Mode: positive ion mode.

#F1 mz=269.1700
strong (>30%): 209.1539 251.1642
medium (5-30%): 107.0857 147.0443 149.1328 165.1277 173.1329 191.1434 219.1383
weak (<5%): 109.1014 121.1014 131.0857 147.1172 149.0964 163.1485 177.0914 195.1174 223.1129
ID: Small ions: 165.1277 C11H17O+, 149.1328 C11H17+, 107.0857 C8H11+. No formula scored well. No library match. Retention time: 8.2 min.

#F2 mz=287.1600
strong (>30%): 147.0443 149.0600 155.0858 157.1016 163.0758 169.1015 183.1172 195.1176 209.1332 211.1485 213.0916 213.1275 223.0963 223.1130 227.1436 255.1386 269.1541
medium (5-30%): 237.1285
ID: Small ions: 157.1016 C12H13+. No formula scored well. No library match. Retention time: 8.2 min.

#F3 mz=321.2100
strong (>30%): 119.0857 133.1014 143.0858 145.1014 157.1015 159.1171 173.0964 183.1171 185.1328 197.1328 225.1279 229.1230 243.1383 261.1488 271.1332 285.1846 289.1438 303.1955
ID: Small ions: 159.1171 C12H15+, 157.1015 C12H13+, 143.0858 C11H11+, 133.1014 C10H13+, 119.0857 C9H11+. No formula scored well. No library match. Retention time: 8.3 min.

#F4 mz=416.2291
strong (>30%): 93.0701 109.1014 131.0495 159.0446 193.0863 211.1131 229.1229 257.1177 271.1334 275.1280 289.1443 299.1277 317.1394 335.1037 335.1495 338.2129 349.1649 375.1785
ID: Likely formula C20H30O8 ([M+NH4]+, ion C20H34NO8+). This scan alone may not settle the call. Estimated probability 0.92. Retention time: 8.3 min.
Peak assignments: 349.1649: C19H25O6+; 335.1495: C18H23O6+; 317.1394: C18H21O5+; 299.1277: C18H19O4+; 289.1443: C17H21O4+; 271.1334: C17H19O3+; 193.0863: C11H13O3+; 159.0446: C10H7O2+; 131.0495: C9H7O+; 109.1014: C8H13+; 93.0701: C7H9+

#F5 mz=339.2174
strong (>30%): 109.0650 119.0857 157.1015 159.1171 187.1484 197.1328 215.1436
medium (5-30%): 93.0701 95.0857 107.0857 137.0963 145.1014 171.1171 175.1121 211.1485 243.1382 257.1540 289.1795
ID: Likely formula C19H30O5 ([M+H]+, ion C19H31O5+). Estimated probability 0.85. Retention time: 8.3 min.
Peak assignments: 289.1795: C18H25O3+; 257.1540: C17H21O2+; 243.1382: C16H19O2+; 211.1485: C16H19+; 187.1484: C14H19+; 175.1121: C12H15O+; 171.1171: C13H15+; 159.1171: C12H15+; 157.1015: C12H13+; 137.0963: C9H13O+; 119.0857: C9H11+; 109.0650: C7H9O+; 107.0857: C8H11+; 95.0857: C7H11+; 93.0701: C7H9+

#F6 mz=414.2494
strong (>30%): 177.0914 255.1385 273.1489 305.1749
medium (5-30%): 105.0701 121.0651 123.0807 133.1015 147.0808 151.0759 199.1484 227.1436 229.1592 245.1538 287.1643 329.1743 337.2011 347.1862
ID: Likely formula C21H32O7 ([M+NH4]+, ion C21H36NO7+). Much of the strong signal is not assigned to this ion. Retention time: 8.3 min.

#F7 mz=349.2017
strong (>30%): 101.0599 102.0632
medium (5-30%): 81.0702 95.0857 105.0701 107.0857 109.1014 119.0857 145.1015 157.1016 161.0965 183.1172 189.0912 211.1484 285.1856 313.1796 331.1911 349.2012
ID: Likely formula C20H28O5 ([M+H]+, ion C20H29O5+). Estimated probability 0.83. Retention time: 8.4 min.
Peak assignments: 349.2012: precursor; 331.1911: C20H27O4+; 313.1796: C20H25O3+; 285.1856: C19H25O2+; 211.1484: C16H19+; 189.0912: C12H13O2+; 183.1172: C14H15+; 161.0965: C11H13O+; 157.1016: C12H13+; 119.0857: C9H11+; 109.1014: C8H13+; 107.0857: C8H11+; 105.0701: C8H9+; 101.0599: C5H9O2+; 95.0857: C7H11+; 81.0702: C6H9+

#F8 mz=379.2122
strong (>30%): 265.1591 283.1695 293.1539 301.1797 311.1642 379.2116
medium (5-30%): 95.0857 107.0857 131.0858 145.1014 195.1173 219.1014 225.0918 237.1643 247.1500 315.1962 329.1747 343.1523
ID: Likely formula C21H30O6 ([M+H]+, ion C21H31O6+). Estimated probability 0.87. Retention time: 8.5 min.
Peak assignments: 379.2116: precursor; 329.1747: C20H25O4+; 315.1962: C20H27O3+; 311.1642: C20H23O3+; 301.1797: C19H25O3+; 293.1539: C20H21O2+; 283.1695: C19H23O2+; 265.1591: C19H21O+; 237.1643: C18H21+; 219.1014: C13H15O3+; 195.1173: C15H15+; 107.0857: C8H11+; 95.0857: C7H11+

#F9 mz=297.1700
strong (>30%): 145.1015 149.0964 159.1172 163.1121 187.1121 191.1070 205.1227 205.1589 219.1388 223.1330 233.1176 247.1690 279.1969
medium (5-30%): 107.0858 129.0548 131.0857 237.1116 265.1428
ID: Likely formula C16H24O5 ([M+H]+, ion C16H25O5+). Estimated probability 0.84. Retention time: 8.5 min.
Peak assignments: 237.1116: C13H17O4+; 233.1176: C14H17O3+; 223.1330: C13H19O3+; 219.1388: C14H19O2+; 205.1589: C14H21O+; 205.1227: C13H17O2+; 191.1070: C12H15O2+; 187.1121: C13H15O+; 163.1121: C11H15O+; 159.1172: C12H15+; 149.0964: C10H13O+; 129.0548: C6H9O3+; 107.0858: C8H11+

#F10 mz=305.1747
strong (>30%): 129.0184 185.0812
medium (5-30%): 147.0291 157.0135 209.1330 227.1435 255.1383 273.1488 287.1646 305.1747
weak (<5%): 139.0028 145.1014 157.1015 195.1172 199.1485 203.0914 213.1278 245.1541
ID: Tentative composition C18H25O4+. This scan alone may not settle the call. Estimated probability 0.80. Retention time: 8.5 min.
Peak assignments: 305.1747: precursor; 287.1646: C18H23O3+; 273.1488: C17H21O3+; 255.1383: C17H19O2+; 245.1541: C16H21O2+; 227.1435: C16H19O+; 213.1278: C15H17O+; 209.1330: C16H17+; 185.0812: C9H13O4+; 157.1015: C12H13+; 129.0184: C5H5O4+

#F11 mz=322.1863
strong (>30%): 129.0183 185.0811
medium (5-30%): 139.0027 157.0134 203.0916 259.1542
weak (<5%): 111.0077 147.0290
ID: [M+NH4]+ of C14H24O7; a weak lead is 1,3-Dibutyl citrate, CCCCOC(=O)CC(O)(CC(=O)OCCCC)C(=O)O or something close to it. Likely class: Carboxylic acids and derivatives. Estimated probability 0.51. Retention time: 8.5 min.
Peak assignments: 259.1542: C13H23O5+; 203.0916: C9H15O5+; 157.0134: C6H5O5+; 129.0183: C5H5O4+; 111.0077: C5H3O3+
Structure candidates for C14H24O7 [M+NH4]+, most likely first: 1,3-Dibutyl citrate, CCCCOC(=O)CC(O)(CC(=O)OCCCC)C(=O)O, p=0.28; 5-butoxy-3-butoxycarbonyl-3-hydroxy-5-oxopentanoic acid, CCCCOC(=O)CC(O)(CC(=O)O)C(=O)OCCCC, p=0.09; not listed, p=0.63

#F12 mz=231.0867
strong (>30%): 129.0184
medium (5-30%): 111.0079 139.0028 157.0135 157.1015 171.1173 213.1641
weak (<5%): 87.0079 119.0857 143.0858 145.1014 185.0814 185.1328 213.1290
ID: Tentative composition C10H15O6+. This spectrum alone may not be enough to confirm it. Estimated probability 0.84. Retention time: 8.6 min.
Peak assignments: 185.0814: C9H13O4+; 157.0135: C6H5O5+; 129.0184: C5H5O4+; 111.0079: C5H3O3+

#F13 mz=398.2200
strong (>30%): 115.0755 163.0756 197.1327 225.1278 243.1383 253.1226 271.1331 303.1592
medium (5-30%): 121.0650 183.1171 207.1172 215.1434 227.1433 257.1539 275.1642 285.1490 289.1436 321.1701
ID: Probably not a sample metabolite as such: calcium adduct ion, CaC16H38O8+. Estimated probability 0.59. Retention time: 8.6 min.

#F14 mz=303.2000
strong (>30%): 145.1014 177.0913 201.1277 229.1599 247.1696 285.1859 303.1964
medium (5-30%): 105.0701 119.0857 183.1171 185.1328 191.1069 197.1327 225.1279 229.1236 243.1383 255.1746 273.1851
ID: Probably not a sample metabolite as such: calcium adduct ion, CaC18H31O+. Estimated probability 0.53. Retention time: 8.6 min.

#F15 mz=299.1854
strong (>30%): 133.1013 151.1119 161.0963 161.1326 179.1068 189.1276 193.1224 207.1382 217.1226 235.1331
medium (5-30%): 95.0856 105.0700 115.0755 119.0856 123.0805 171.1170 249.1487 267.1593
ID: Likely formula C16H26O5 ([M+H]+, ion C16H27O5+). Estimated probability 0.85. Retention time: 8.7 min.
Peak assignments: 267.1593: C15H23O4+; 249.1487: C15H21O3+; 235.1331: C14H19O3+; 217.1226: C14H17O2+; 207.1382: C13H19O2+; 193.1224: C12H17O2+; 189.1276: C13H17O+; 179.1068: C11H15O2+; 171.1170: C13H15+; 161.1326: C12H17+; 161.0963: C11H13O+; 151.1119: C10H15O+; 133.1013: C10H13+; 123.0805: C8H11O+; 119.0856: C9H11+; 115.0755: C6H11O2+; 105.0700: C8H9+; 95.0856: C7H11+

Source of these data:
Source given for the study: environmental samples
Instrument: Q Exactive
Sample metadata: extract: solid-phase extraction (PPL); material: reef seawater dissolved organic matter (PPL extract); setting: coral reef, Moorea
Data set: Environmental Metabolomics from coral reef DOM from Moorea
